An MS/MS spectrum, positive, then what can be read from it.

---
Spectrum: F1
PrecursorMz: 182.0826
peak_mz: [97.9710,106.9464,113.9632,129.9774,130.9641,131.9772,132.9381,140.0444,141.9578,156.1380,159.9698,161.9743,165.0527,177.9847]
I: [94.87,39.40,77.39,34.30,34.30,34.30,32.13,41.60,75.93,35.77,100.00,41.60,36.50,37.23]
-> Tentative composition C9H12NO3+. May be an in-source fragment. Some main peaks are unassigned, so the spectrum may be mixed. RT 57 s.

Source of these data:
Species: Homo sapiens
Acquired on: maXis
Sample: treatment: personal products resumed; time: week 9; method: C18 positive ESI, maXis Q-TOF; material: skin swab, Foot; clinical group: healthy
Dataset: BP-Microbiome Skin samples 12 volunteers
